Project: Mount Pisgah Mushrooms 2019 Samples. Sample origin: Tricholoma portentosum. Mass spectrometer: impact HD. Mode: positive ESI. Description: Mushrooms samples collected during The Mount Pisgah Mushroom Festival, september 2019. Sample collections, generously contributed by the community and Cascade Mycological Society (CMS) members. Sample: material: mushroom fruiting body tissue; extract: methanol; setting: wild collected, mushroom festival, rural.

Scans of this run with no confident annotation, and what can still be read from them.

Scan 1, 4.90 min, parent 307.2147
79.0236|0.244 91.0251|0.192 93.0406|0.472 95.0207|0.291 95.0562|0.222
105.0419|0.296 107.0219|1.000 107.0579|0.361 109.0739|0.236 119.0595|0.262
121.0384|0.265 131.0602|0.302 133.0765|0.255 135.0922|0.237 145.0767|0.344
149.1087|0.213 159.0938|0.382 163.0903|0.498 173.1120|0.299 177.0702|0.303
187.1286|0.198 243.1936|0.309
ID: Fragments with one fitting formula: 133.0765 C8H9N2+, 131.0602 C8H7N2+, 119.0595 C7H7N2+. Formula: undetermined. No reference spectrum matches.

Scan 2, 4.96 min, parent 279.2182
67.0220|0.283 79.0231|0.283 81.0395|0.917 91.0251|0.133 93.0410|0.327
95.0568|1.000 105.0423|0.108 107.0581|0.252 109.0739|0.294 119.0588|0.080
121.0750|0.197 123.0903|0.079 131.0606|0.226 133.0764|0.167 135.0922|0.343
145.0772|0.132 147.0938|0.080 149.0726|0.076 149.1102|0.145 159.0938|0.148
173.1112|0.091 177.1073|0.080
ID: Fragments with one fitting formula: 133.0764 C8H9N2+. Formula: undetermined. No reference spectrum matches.

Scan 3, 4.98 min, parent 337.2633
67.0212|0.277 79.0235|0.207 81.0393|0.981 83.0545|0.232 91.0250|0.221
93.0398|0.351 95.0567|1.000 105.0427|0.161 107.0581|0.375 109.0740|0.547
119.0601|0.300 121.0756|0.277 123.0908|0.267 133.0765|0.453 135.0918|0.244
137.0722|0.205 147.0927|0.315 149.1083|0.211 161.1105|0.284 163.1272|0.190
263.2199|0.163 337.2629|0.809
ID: Fragments with one fitting formula: 135.0918 C8H11N2+, 121.0756 C7H9N2+, 119.0601 C7H7N2+. Formula: undetermined. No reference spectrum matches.

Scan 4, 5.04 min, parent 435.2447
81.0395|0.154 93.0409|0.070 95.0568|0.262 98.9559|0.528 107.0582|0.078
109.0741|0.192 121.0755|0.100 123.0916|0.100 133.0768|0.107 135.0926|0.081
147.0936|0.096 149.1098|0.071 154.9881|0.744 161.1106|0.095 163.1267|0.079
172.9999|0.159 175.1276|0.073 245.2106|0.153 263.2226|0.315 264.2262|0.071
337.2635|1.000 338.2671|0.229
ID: Fragments with one fitting formula: 123.0916 C7H11N2+, 121.0755 C7H9N2+. Formula: undetermined. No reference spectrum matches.

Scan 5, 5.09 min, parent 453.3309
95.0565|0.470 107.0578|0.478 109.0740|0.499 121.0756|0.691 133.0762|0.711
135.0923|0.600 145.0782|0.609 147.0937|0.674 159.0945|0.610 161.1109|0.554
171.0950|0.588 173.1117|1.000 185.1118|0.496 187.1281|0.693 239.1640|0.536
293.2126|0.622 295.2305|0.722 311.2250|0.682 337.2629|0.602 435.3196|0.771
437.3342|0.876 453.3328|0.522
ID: Losses from the precursor: H2O to 435.3196. Fragments with one fitting formula: 133.0762 C8H9N2+, 121.0756 C7H9N2+. Formula: undetermined. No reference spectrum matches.

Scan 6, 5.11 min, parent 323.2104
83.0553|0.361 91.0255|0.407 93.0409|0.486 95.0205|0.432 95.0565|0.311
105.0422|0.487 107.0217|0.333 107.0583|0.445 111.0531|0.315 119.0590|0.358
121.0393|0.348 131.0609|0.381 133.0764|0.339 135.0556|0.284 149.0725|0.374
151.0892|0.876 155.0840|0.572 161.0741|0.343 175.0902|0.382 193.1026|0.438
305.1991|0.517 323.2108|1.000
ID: Losses from the precursor: H2O to 305.1991. Fragments with one fitting formula: 133.0764 C8H9N2+, 131.0609 C8H7N2+. Formula: undetermined. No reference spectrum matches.

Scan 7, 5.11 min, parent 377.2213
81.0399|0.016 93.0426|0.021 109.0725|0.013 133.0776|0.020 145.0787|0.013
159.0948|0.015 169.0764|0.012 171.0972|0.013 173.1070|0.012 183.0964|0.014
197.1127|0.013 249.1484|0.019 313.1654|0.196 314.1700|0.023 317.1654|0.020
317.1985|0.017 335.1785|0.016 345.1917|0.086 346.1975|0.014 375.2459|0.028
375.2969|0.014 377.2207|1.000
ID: Fragments with one fitting formula: 173.1070 C11H13N2+. Formula: undetermined. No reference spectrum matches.

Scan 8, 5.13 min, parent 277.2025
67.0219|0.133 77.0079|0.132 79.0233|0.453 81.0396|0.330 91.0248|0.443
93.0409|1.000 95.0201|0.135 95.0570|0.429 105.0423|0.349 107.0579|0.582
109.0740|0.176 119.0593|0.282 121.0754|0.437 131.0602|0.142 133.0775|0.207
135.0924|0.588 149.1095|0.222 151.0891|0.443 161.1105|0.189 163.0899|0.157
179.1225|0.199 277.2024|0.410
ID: Fragments with one fitting formula: 131.0602 C8H7N2+, 121.0754 C7H9N2+. Formula: undetermined. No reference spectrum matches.

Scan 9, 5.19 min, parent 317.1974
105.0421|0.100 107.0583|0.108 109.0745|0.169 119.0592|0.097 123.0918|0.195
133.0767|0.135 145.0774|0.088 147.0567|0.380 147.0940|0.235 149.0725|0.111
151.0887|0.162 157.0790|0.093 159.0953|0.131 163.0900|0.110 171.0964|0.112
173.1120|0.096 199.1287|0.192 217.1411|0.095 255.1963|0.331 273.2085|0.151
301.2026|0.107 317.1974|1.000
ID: Fragments with one fitting formula: 123.0918 C7H11N2+. Formula: undetermined. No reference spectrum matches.

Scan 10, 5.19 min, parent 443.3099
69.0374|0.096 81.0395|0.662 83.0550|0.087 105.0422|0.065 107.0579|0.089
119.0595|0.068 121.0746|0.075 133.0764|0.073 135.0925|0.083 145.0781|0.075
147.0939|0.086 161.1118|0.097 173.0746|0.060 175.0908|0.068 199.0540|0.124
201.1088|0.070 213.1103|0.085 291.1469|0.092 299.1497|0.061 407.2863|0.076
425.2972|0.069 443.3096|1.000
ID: Losses from the precursor: H2O to 425.2972, 2 H2O to 407.2863. Fragments with one fitting formula: 133.0764 C8H9N2+, 119.0595 C7H7N2+. Formula: undetermined. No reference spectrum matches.

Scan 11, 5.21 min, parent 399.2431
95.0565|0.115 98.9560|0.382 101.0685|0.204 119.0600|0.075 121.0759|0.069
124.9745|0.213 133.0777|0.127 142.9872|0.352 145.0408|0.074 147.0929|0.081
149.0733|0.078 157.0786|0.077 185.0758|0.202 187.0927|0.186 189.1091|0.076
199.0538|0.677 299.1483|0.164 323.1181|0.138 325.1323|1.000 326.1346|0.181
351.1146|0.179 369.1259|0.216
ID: Fragments with one fitting formula: 121.0759 C7H9N2+, 119.0600 C7H7N2+. Formula: undetermined. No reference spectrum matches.

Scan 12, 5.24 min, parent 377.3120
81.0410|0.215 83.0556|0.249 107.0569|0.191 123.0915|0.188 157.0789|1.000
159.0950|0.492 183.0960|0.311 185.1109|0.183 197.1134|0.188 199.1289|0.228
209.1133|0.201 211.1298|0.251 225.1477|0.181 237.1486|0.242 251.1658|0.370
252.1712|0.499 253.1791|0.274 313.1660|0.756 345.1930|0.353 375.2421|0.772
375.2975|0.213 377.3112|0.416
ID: Fragments with one fitting formula: 123.0915 C7H11N2+. Formula: undetermined. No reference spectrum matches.

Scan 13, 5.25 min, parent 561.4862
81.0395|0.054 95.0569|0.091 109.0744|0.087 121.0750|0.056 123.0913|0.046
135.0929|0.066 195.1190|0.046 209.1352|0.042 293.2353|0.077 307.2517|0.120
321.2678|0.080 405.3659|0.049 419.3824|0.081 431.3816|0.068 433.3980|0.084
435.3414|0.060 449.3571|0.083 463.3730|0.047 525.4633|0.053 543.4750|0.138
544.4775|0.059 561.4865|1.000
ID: Losses from the precursor: H2O to 543.4750, 2 H2O to 525.4633. Fragments with one fitting formula: 123.0913 C7H11N2+. Formula: undetermined. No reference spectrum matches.

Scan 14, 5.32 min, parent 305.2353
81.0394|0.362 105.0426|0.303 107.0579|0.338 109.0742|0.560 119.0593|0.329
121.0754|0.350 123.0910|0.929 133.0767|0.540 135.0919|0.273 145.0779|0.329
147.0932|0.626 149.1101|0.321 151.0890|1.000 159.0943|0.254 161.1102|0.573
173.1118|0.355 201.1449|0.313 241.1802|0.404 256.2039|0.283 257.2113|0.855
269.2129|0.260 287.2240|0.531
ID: Losses from the precursor: H2O to 287.2240, 2 H2O to 269.2129. Fragments with one fitting formula: 135.0919 C8H11N2+. Formula: undetermined. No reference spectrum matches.

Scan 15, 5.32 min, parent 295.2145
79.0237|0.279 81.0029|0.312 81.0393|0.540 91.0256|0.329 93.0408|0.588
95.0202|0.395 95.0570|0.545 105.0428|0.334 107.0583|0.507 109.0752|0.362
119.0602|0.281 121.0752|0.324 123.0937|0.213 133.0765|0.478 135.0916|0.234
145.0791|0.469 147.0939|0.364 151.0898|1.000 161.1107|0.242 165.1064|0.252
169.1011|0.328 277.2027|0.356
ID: Losses from the precursor: H2O to 277.2027. Fragments with one fitting formula: 135.0916 C8H11N2+, 133.0765 C8H9N2+, 121.0752 C7H9N2+, 119.0602 C7H7N2+, 109.0752 C6H9N2+. Formula: undetermined. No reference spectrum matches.

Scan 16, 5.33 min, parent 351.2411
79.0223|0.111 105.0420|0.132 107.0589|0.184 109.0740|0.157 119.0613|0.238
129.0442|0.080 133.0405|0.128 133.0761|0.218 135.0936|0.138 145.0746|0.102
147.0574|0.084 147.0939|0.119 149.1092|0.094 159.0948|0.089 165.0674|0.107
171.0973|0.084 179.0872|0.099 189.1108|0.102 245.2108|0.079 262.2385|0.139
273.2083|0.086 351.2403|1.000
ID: Ion formula probably C21H32N2NaO+. Another ion of the same compound would help confirm this.

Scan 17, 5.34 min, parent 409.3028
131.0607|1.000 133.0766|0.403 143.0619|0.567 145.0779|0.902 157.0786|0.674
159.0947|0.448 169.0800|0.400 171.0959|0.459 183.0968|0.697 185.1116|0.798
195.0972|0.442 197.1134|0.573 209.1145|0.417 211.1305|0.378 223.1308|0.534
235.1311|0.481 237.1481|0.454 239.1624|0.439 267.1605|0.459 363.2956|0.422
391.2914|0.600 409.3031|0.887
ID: Losses from the precursor: H2O to 391.2914, CH2O2 to 363.2956. Fragments with one fitting formula: 131.0607 C8H7N2+. Formula: undetermined. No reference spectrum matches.

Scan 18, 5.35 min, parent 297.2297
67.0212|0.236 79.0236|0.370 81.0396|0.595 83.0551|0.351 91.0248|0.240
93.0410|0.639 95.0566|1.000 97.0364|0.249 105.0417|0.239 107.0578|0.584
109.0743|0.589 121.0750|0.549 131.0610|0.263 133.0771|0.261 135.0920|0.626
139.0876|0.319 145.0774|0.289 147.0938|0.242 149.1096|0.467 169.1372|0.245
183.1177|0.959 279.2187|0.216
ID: Losses from the precursor: H2O to 279.2187. Fragments with one fitting formula: 135.0920 C8H11N2+. Formula: undetermined. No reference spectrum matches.

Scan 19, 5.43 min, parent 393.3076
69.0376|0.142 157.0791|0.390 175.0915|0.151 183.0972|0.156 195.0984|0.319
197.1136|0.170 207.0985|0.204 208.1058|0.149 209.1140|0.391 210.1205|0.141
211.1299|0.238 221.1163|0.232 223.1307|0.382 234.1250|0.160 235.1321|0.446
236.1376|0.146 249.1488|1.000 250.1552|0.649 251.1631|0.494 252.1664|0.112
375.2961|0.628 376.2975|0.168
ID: Losses from the precursor: H2O to 375.2961. Formula: undetermined. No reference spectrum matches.

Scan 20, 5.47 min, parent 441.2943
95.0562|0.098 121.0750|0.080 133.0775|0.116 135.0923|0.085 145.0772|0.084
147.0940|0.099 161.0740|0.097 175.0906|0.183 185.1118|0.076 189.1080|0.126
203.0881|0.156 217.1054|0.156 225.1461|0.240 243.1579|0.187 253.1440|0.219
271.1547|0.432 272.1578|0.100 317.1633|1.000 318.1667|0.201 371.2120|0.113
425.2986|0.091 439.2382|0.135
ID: Formula: undetermined. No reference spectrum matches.

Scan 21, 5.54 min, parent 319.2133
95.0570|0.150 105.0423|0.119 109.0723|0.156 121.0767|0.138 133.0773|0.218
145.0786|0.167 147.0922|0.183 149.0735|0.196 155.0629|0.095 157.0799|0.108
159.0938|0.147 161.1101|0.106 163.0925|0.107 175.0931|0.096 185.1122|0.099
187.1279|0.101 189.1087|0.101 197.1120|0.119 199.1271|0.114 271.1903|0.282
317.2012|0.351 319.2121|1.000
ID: Formula: undetermined. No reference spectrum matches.

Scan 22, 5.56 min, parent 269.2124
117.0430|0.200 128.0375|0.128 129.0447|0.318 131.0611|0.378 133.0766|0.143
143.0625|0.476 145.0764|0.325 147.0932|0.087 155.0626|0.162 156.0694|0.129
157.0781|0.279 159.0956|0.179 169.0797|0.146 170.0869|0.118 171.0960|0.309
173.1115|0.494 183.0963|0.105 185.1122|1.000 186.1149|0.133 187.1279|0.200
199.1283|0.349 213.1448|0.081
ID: Formula: undetermined. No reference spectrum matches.
